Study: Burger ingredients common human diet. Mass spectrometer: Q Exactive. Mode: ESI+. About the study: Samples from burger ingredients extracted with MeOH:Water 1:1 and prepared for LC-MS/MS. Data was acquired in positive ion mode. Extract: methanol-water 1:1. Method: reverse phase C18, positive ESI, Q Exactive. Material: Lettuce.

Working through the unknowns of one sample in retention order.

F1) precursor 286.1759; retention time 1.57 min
[70.0656]=143 C4H8N+
[86.0966]=230 C5H12N+
[116.0707]=1000 C5H10NO2+
[143.1181]=388 C7H15N2O+
[171.1130]=60 C8H15N2O2+
Result: Tentatively Ala-Val-Pro, CC(N)C(=O)NC(C(=O)N1CCCC1C(=O)O)C(C)C or a related isomer (C13H23N3O4, [M+H]+). Class: Carboxylic acids and derivatives. Confidence 0.51.
Possible structures for C13H23N3O4 [M+H]+ (probability): Ala-Val-Pro, CC(N)C(=O)NC(C(=O)N1CCCC1C(=O)O)C(C)C (0.51) | Val-Ala-Pro, CC(NC(=O)C(N)C(C)C)C(=O)N1CCCC1C(=O)O (0.04) | CC(C)CC(N)C(=O)NCC(=O)N1CCCC1C(=O)O (0.04) | not listed (0.41)

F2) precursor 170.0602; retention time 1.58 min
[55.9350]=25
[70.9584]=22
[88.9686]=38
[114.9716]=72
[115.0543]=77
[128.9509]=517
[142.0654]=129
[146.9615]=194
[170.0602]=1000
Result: [M+H-H2O]+ of C11H9NO2; best candidate, uncertain: Indoleacrylic acid, O=C(O)C=Cc1c[nH]c2ccccc12.

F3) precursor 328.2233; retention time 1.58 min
[70.0655]=127 C4H8N+
[72.0812]=193 C4H10N+
[86.0966]=641 C5H12N+
[116.0708]=1000 C5H10NO2+
[185.1651]=583 C10H21N2O+
[213.1600]=250 C11H21N2O2+
Result: Tentatively Leu-Val-Pro, CC(C)CC(N)C(=O)NC(C(=O)N1CCCC1C(=O)O)C(C)C or a related isomer (C16H29N3O4, [M+H]+). Class: Carboxylic acids and derivatives. Confidence 0.52.
Possible structures for C16H29N3O4 [M+H]+ (probability): Ile-Val-Pro, CCC(C)C(N)C(=O)NC(C(=O)N1CCCC1C(=O)O)C(C)C (0.10) | Val-Ile-Pro, CCC(C)C(NC(=O)C(N)C(C)C)C(=O)N1CCCC1C(=O)O (0.08) | Leu-Val-Pro, CC(C)CC(N)C(=O)NC(C(=O)N1CCCC1C(=O)O)C(C)C (0.06) | Val-Leu-Pro, CC(C)CC(NC(=O)C(N)C(C)C)C(=O)N1CCCC1C(=O)O (0.04) | not listed (0.72)

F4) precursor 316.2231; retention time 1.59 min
[72.0811]=1000 C4H10N+
[86.0966]=615 C5H12N+
[102.0915]=130 C5H12NO+
[116.0708]=377 C5H10NO2+
[171.1494]=779 C9H19N2O+
[173.1286]=214 C8H17N2O2+
[199.1443]=361 C10H19N2O2+
[199.1806]=281 C11H23N2O+
[217.1551]=73 C10H21N2O3+ loss of C5H9NO
[227.1757]=105 C12H23N2O2+ loss of C3H7NO2
Result: Tentatively CC(C)C(N)C(=O)NC(C(=O)NC(C(=O)O)C(C)C)C(C)C or a related isomer (C15H29N3O4, [M+H]+). Class: Polypeptides. Confidence 0.70.
Possible structures for C15H29N3O4 [M+H]+ (probability): CC(C)C(N)C(=O)NC(C(=O)NC(C(=O)O)C(C)C)C(C)C (0.70) | not listed (0.30)

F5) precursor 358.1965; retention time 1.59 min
[70.0655]=199 C4H8N+
[84.0445]=56 C4H6NO+
[86.0966]=219 C5H12N+
[102.0551]=68 C4H8NO2+
[116.0707]=1000 C5H10NO2+
[129.0659]=67 C5H9N2O2+
[197.1288]=159 C10H17N2O2+
[215.1394]=415 C10H19N2O3+
[225.1238]=49 C11H17N2O3+
[243.1337]=90 C11H19N2O4+
Result: Tentatively Ile-Glu-Pro, CCC(C)C(N)C(=O)NC(CCC(=O)O)C(=O)N1CCCC1C(=O)O or a related isomer (C16H27N3O6, [M+H]+). Confidence 0.51.
Possible structures for C16H27N3O6 [M+H]+ (probability): Glu-Leu-Pro, CC(C)CC(NC(=O)C(N)CCC(=O)O)C(=O)N1CCCC1C(=O)O (0.09) | Ile-Glu-Pro, CCC(C)C(N)C(=O)NC(CCC(=O)O)C(=O)N1CCCC1C(=O)O (0.05) | Leu-Glu-Pro, CC(C)CC(N)C(=O)NC(CCC(=O)O)C(=O)N1CCCC1C(=O)O (0.04) | Glu-Ile-Pro, CCC(C)C(NC(=O)C(N)CCC(=O)O)C(=O)N1CCCC1C(=O)O (0.03) | not listed (0.79)

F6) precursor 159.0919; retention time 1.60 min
[55.9350]=94
[114.9717]=33
[117.9596]=55
[128.9509]=151
[130.0653]=90 C9H8N+ loss of CH3N
[132.0810]=540 C9H10N+ loss of HCN
[135.9456]=77
[142.0654]=91 C10H8N+ loss of NH3
[146.9615]=37
[159.0919]=1000 precursor
Result: Composition C10H11N2+; not identified further. This scan alone may not settle the call. Confidence 0.98.

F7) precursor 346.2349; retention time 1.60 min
[72.0812]=60 C4H10N+
[86.0966]=1000 C5H12N+
[116.0708]=137 C5H10NO2+
[158.1003]=32
[199.1807]=515 C11H23N2O+
[203.1214]=75
[215.1395]=57 C10H19N2O3+
[227.1758]=191 C12H23N2O2+
[233.1498]=37
[328.2226]=37
Result: Tentatively Leu-Leu-Thr, CC(C)CC(N)C(=O)NC(CC(C)C)C(=O)NC(C(=O)O)C(C)O or a related isomer (C16H31N3O5, [M+H]+). Class: Polypeptides. Confidence 0.50.

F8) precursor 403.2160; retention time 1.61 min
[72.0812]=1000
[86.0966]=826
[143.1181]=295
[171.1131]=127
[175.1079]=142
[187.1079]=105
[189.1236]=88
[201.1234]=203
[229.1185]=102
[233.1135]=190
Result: Small ions: 171.1131 C8H15N2O2+, 143.1181 C7H15N2O+, 86.0966 C5H12N+, 72.0812 C4H10N+. Possible markers: 86.0966 (leucine or isoleucine immonium). No formula scored well. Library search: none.

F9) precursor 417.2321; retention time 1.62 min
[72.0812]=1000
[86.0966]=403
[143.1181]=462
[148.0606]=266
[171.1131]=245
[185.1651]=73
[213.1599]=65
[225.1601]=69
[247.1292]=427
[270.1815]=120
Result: Small ions: 171.1131 C8H15N2O2+, 148.0606 C5H10NO4+, 143.1181 C7H15N2O+, 86.0966 C5H12N+, 72.0812 C4H10N+. Possible markers: 86.0966 (leucine or isoleucine immonium). No formula scored well. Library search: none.

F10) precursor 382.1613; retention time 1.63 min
[60.0450]=183 C2H6NO+
[120.0810]=586 C8H10N+
[126.0551]=385 C6H8NO2+
[144.0655]=199 C6H10NO3+
[154.0500]=291 C7H8NO3+
[166.0866]=529 C9H12NO2+
[171.0765]=352 C7H11N2O3+
[189.0872]=1000 C7H13N2O4+
[217.0821]=664 C8H13N2O5+
[235.1083]=118 C12H15N2O3+
Result: [M+H]+ of C17H23N3O7; probably Ser-Glu-Phe, NC(CO)C(=O)NC(CCC(=O)O)C(=O)NC(Cc1ccccc1)C(=O)O or a near isomer. Confidence 0.74.
Possible structures for C17H23N3O7 [M+H]+ (probability): Ser-Glu-Phe, NC(CO)C(=O)NC(CCC(=O)O)C(=O)NC(Cc1ccccc1)C(=O)O (0.74) | not listed (0.26)

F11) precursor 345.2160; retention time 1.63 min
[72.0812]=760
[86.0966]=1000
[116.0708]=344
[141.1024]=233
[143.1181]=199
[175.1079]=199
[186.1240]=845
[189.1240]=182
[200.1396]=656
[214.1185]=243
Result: Small ions: 143.1181 C7H15N2O+, 141.1024 C7H13N2O+, 116.0708 C5H10NO2+, 86.0966 C5H12N+, 72.0812 C4H10N+. Possible markers: 86.0966 (leucine or isoleucine immonium). No formula scored well. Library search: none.

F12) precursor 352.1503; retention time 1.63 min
[84.0446]=156 C4H6NO+
[102.0551]=152 C4H8NO2+
[120.0810]=1000 C8H10N+
[136.0759]=840 C8H10NO+
[141.0659]=534 C6H9N2O2+
[159.0768]=452 C6H11N2O3+
[166.0866]=680 C9H12NO2+
[187.0722]=302 C7H11N2O4+
[207.1130]=573 C11H15N2O2+
[235.1084]=614 C12H15N2O3+
Result: [M+H]+ of C16H21N3O6; probably Glu-Gly-Phe, NC(CCC(=O)O)C(=O)NCC(=O)NC(Cc1ccccc1)C(=O)O or a near isomer. Confidence 0.72.
Possible structures for C16H21N3O6 [M+H]+ (probability): Glu-Gly-Phe, NC(CCC(=O)O)C(=O)NCC(=O)NC(Cc1ccccc1)C(=O)O (0.72) | not listed (0.28)

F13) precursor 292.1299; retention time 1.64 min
[60.0449]=164 C2H6NO+
[130.0501]=169 C5H8NO3+
[132.0810]=104 C9H10N+
[146.0604]=110 C9H8NO+
[184.0605]=122 C8H10NO4+
[188.0709]=1000 C11H10NO2+
[205.0976]=562 C11H13N2O2+ loss of C3H5NO2
[226.0714]=114
[246.1240]=122 C13H16N3O2+ loss of CH2O2
[292.1295]=247 precursor
Result: [M+H]+ of C14H17N3O4; probably NC(CO)C(=O)NC(Cc1c[nH]c2ccccc12)C(=O)O or a near isomer. Class: Carboxylic acids and derivatives. Confidence 0.71.
Possible structures for C14H17N3O4 [M+H]+ (probability): NC(CO)C(=O)NC(Cc1c[nH]c2ccccc12)C(=O)O (0.71) | not listed (0.29)

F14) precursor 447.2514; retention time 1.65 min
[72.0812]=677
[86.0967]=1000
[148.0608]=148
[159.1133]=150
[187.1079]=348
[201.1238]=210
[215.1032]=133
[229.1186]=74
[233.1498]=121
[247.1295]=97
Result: Small ions: 159.1133 C7H15N2O2+, 148.0608 C5H10NO4+, 86.0967 C5H12N+, 72.0812 C4H10N+. Possible markers: 86.0967 (leucine or isoleucine immonium). No formula scored well. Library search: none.

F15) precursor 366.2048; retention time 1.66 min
[72.0812]=323 C4H10N+
[86.0967]=152 C5H12N+
[120.0810]=1000 C8H10N+
[155.0816]=48 C7H11N2O2+
[166.0865]=106 C9H12NO2+
[173.0925]=68 C7H13N2O3+
[219.1497]=453 C13H19N2O+
[233.1655]=123 C14H21N2O+
[247.1446]=157 C14H19N2O2+
[249.1241]=67 C13H17N2O3+
Result: Tentatively Val-Phe-Thr, CC(C)C(N)C(=O)NC(Cc1ccccc1)C(=O)NC(C(=O)O)C(C)O or a related isomer (C18H27N3O5, [M+H]+). Class: Polypeptides. Confidence 0.67.
Possible structures for C18H27N3O5 [M+H]+ (probability): Val-Phe-Thr, CC(C)C(N)C(=O)NC(Cc1ccccc1)C(=O)NC(C(=O)O)C(C)O (0.67) | not listed (0.33)

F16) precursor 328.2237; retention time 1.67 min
[70.0656]=117 C4H8N+
[72.0812]=245 C4H10N+
[86.0967]=542 C5H12N+
[116.0708]=1000 C5H10NO2+
[185.1652]=544 C10H21N2O+
[213.1601]=236 C11H21N2O2+
Result: Tentatively Leu-Val-Pro, CC(C)CC(N)C(=O)NC(C(=O)N1CCCC1C(=O)O)C(C)C or a related isomer (C16H29N3O4, [M+H]+). Class: Carboxylic acids and derivatives. Confidence 0.52.
Possible structures for C16H29N3O4 [M+H]+ (probability): Ile-Val-Pro, CCC(C)C(N)C(=O)NC(C(=O)N1CCCC1C(=O)O)C(C)C (0.10) | Val-Ile-Pro, CCC(C)C(NC(=O)C(N)C(C)C)C(=O)N1CCCC1C(=O)O (0.08) | Leu-Val-Pro, CC(C)CC(N)C(=O)NC(C(=O)N1CCCC1C(=O)O)C(C)C (0.06) | Val-Leu-Pro, CC(C)CC(NC(=O)C(N)C(C)C)C(=O)N1CCCC1C(=O)O (0.04) | not listed (0.72)

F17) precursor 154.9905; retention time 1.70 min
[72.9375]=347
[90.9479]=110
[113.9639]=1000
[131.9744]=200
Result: Likely inorganic or metal-containing ion. Confidence 0.80.

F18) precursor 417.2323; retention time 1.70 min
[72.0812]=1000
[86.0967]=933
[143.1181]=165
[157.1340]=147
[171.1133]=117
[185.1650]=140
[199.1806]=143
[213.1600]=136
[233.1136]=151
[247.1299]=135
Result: Small ions: 171.1133 C8H15N2O2+, 157.1340 C8H17N2O+, 143.1181 C7H15N2O+, 86.0967 C5H12N+, 72.0812 C4H10N+. Possible markers: 86.0967 (leucine or isoleucine immonium). No formula scored well. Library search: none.

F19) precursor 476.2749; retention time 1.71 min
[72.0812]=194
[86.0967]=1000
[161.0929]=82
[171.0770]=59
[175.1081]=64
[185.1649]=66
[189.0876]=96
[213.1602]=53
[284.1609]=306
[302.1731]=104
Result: Small ions: 171.0770 C7H11N2O3+, 161.0929 C6H13N2O3+, 86.0967 C5H12N+, 72.0812 C4H10N+. Possible markers: 86.0967 (leucine or isoleucine immonium). No formula scored well. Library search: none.

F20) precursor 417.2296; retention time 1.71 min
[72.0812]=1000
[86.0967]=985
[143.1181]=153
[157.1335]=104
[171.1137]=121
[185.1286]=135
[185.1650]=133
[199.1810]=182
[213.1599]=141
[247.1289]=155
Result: Small ions: 157.1335 C8H17N2O+, 143.1181 C7H15N2O+, 86.0967 C5H12N+, 72.0812 C4H10N+. Possible markers: 86.0967 (leucine or isoleucine immonium). No formula scored well. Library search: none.

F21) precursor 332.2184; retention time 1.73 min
[72.0812]=145 C4H10N+
[74.0604]=79 C3H8NO+
[86.0966]=87 C5H12N+
[101.0711]=143 C4H9N2O+
[128.1071]=53 C7H14NO+
[129.1023]=49 C6H13N2O+
[173.1287]=1000 C8H17N2O2+
[187.1443]=177 C9H19N2O2+
[201.1236]=296 C9H17N2O3+
[215.1395]=53 C10H19N2O3+
Result: Ion C15H30N3O5+, likely [M+H]+ of C15H29N3O5; structure open. Confidence 0.99.
Possible structures for C15H29N3O5 [M+H]+ (probability): Thr-Val-Leu, CC(C)CC(NC(=O)C(NC(=O)C(N)C(C)O)C(C)C)C(=O)O (0.20) | Thr-Val-Ile, CCC(C)C(NC(=O)C(NC(=O)C(N)C(C)O)C(C)C)C(=O)O (0.14) | not listed (0.66)

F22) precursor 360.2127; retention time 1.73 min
[72.0811]=338 C4H10N+
[86.0966]=1000 C5H12N+
[118.0864]=269 C5H12NO2+
[132.1021]=377 C6H14NO2+
[183.1131]=302 C9H15N2O2+
[197.1286]=197 C10H17N2O2+
[199.1807]=255 C11H23N2O+
[201.1237]=272 C9H17N2O3+
[215.1394]=260 C10H19N2O3+
[227.1760]=98 C12H23N2O2+
Result: Tentatively Glu-Val-Leu, CC(C)CC(NC(=O)C(NC(=O)C(N)CCC(=O)O)C(C)C)C(=O)O or a related isomer (C16H29N3O6, [M+H]+). Confidence 0.52.
Possible structures for C16H29N3O6 [M+H]+ (probability): Glu-Val-Leu, CC(C)CC(NC(=O)C(NC(=O)C(N)CCC(=O)O)C(C)C)C(=O)O (0.36) | Glu-Val-Ile, CCC(C)C(NC(=O)C(NC(=O)C(N)CCC(=O)O)C(C)C)C(=O)O (0.05) | not listed (0.59)

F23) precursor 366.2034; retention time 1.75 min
[72.0812]=243 C4H10N+
[86.0967]=235 C5H12N+
[120.0810]=1000 C8H10N+
[155.0818]=72 C7H11N2O2+
[166.0867]=150 C9H12NO2+
[173.0926]=109 C7H13N2O3+
[201.0872]=68 C8H13N2O4+
[219.1500]=409 C13H19N2O+
[233.1652]=203 C14H21N2O+
[247.1442]=128 C14H19N2O2+
Result: Tentatively Val-Phe-Thr, CC(C)C(N)C(=O)NC(Cc1ccccc1)C(=O)NC(C(=O)O)C(C)O or a related isomer (C18H27N3O5, [M+H]+). Confidence 0.64.
Possible structures for C18H27N3O5 [M+H]+ (probability): Val-Phe-Thr, CC(C)C(N)C(=O)NC(Cc1ccccc1)C(=O)NC(C(=O)O)C(C)O (0.64) | not listed (0.36)

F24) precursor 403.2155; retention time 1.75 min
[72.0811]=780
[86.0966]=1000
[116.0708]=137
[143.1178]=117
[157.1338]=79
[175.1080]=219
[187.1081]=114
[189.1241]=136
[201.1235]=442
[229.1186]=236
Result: Small ions: 157.1338 C8H17N2O+, 143.1178 C7H15N2O+, 116.0708 C5H10NO2+, 86.0966 C5H12N+, 72.0811 C4H10N+. Possible markers: 86.0966 (leucine or isoleucine immonium). No formula scored well. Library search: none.

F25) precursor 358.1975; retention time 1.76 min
[70.0655]=161 C4H8N+
[84.0446]=45 C4H6NO+
[86.0966]=173 C5H12N+
[102.0550]=59 C4H8NO2+
[116.0707]=1000 C5H10NO2+
[129.0658]=44 C5H9N2O2+
[197.1286]=142 C10H17N2O2+
[215.1393]=364 C10H19N2O3+
[225.1239]=51 C11H17N2O3+
[243.1339]=79 C11H19N2O4+
Result: Tentatively Ile-Glu-Pro, CCC(C)C(N)C(=O)NC(CCC(=O)O)C(=O)N1CCCC1C(=O)O or a related isomer (C16H27N3O6, [M+H]+). Class: Carboxylic acids and derivatives. Confidence 0.51.
Possible structures for C16H27N3O6 [M+H]+ (probability): Glu-Leu-Pro, CC(C)CC(NC(=O)C(N)CCC(=O)O)C(=O)N1CCCC1C(=O)O (0.09) | Ile-Glu-Pro, CCC(C)C(N)C(=O)NC(CCC(=O)O)C(=O)N1CCCC1C(=O)O (0.05) | Leu-Glu-Pro, CC(C)CC(N)C(=O)NC(CCC(=O)O)C(=O)N1CCCC1C(=O)O (0.04) | Glu-Ile-Pro, CCC(C)C(NC(=O)C(N)CCC(=O)O)C(=O)N1CCCC1C(=O)O (0.03) | not listed (0.79)

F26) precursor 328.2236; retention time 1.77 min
[70.0656]=120 C4H8N+
[72.0812]=270 C4H10N+
[86.0966]=488 C5H12N+
[116.0708]=1000 C5H10NO2+
[185.1651]=496 C10H21N2O+
[213.1600]=202 C11H21N2O2+
Result: Tentatively Leu-Val-Pro, CC(C)CC(N)C(=O)NC(C(=O)N1CCCC1C(=O)O)C(C)C or a related isomer (C16H29N3O4, [M+H]+). Class: Carboxylic acids and derivatives. Confidence 0.52.
Possible structures for C16H29N3O4 [M+H]+ (probability): Ile-Val-Pro, CCC(C)C(N)C(=O)NC(C(=O)N1CCCC1C(=O)O)C(C)C (0.10) | Val-Ile-Pro, CCC(C)C(NC(=O)C(N)C(C)C)C(=O)N1CCCC1C(=O)O (0.08) | Leu-Val-Pro, CC(C)CC(N)C(=O)NC(C(=O)N1CCCC1C(=O)O)C(C)C (0.06) | Val-Leu-Pro, CC(C)CC(NC(=O)C(N)C(C)C)C(=O)N1CCCC1C(=O)O (0.04) | not listed (0.72)

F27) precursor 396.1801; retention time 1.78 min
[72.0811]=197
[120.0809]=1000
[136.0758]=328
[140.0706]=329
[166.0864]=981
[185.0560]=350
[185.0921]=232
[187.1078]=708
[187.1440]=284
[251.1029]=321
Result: Tentative formulas, best first: C15H30N3O7S+, score 0.55. Assuming C15H30N3O7S+: fragment formulas: 251.1029 C12H15N2O4+, 187.1440 C9H19N2O2+, 187.1078 C8H15N2O3+, 185.0921 C8H13N2O3+, 185.0560 C7H9N2O4+, 166.0864 C9H12NO2+, 140.0706 C7H10NO2+, 136.0758 C8H10NO+, 120.0809 C8H10N+, 72.0811 C4H10N+. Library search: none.

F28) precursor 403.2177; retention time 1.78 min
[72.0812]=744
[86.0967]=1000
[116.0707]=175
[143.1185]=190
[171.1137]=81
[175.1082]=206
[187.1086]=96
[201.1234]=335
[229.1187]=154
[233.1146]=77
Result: Small ions: 143.1185 C7H15N2O+, 116.0707 C5H10NO2+, 86.0967 C5H12N+, 72.0812 C4H10N+. Possible markers: 86.0967 (leucine or isoleucine immonium). No formula scored well. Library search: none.

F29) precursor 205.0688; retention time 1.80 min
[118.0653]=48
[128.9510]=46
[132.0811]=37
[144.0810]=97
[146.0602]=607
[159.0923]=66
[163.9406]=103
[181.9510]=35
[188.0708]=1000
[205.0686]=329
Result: Ion formula probably C6H14NaO6+. Much of the strong signal is not assigned to this ion.

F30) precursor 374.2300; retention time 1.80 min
[70.0655]=31
[86.0966]=1000 C5H12N+
[120.0812]=32
[148.0606]=146 C5H10NO4+
[199.1806]=500 C11H23N2O+
[227.1756]=244 C12H23N2O2+
[261.1454]=94 C11H21N2O5+
Result: Tentatively Ile-Ile-Glu, CCC(C)C(N)C(=O)NC(C(=O)NC(CCC(=O)O)C(=O)O)C(C)CC or a related isomer (C17H31N3O6, [M+H]+). Confidence 0.51.
Possible structures for C17H31N3O6 [M+H]+ (probability): Ile-Ile-Glu, CCC(C)C(N)C(=O)NC(C(=O)NC(CCC(=O)O)C(=O)O)C(C)CC (0.17) | Leu-Leu-Glu, CC(C)CC(N)C(=O)NC(CC(C)C)C(=O)NC(CCC(=O)O)C(=O)O (0.10) | Ile-Leu-Glu, CCC(C)C(N)C(=O)NC(CC(C)C)C(=O)NC(CCC(=O)O)C(=O)O (0.07) | Leu-Ile-Glu, CCC(C)C(NC(=O)C(N)CC(C)C)C(=O)NC(CCC(=O)O)C(=O)O (0.05) | not listed (0.61)

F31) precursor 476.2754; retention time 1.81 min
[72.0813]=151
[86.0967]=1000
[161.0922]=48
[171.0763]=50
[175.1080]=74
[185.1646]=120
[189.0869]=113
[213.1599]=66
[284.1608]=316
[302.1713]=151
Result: Small ions: 171.0763 C7H11N2O3+, 86.0967 C5H12N+, 72.0813 C4H10N+. Possible markers: 86.0967 (leucine or isoleucine immonium). Tentative formulas, best first: C25H38N3O6+, score 0.14. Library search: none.

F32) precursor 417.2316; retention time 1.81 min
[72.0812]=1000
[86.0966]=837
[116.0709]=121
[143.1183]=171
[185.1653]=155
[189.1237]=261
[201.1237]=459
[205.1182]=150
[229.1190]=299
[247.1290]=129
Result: Small ions: 143.1183 C7H15N2O+, 116.0709 C5H10NO2+, 86.0966 C5H12N+, 72.0812 C4H10N+. Possible markers: 86.0966 (leucine or isoleucine immonium). No formula scored well. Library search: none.

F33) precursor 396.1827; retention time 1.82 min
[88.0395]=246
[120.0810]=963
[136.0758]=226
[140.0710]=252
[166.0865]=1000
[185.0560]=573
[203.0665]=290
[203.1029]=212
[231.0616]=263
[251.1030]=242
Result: Small ions: 140.0710 C7H10NO2+, 136.0758 C8H10NO+, 120.0810 C8H10N+, 88.0395 C3H6NO2+. Possible markers: 136.0758 (tyrosine immonium), 120.0810 (phenylalanine immonium). No formula scored well. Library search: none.

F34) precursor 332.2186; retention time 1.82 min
[72.0812]=131 C4H10N+
[74.0604]=77 C3H8NO+
[86.0967]=120 C5H12N+
[101.0711]=157 C4H9N2O+
[128.1072]=65 C7H14NO+
[129.1023]=41 C6H13N2O+
[173.1288]=1000 C8H17N2O2+
[187.1444]=311 C9H19N2O2+
[201.1236]=270 C9H17N2O3+
[215.1396]=79 C10H19N2O3+
Result: Ion C15H30N3O5+, likely [M+H]+ of C15H29N3O5; structure open. Confidence 0.99.
Possible structures for C15H29N3O5 [M+H]+ (probability): Thr-Val-Leu, CC(C)CC(NC(=O)C(NC(=O)C(N)C(C)O)C(C)C)C(=O)O (0.20) | Thr-Val-Ile, CCC(C)C(NC(=O)C(NC(=O)C(N)C(C)O)C(C)C)C(=O)O (0.14) | not listed (0.66)
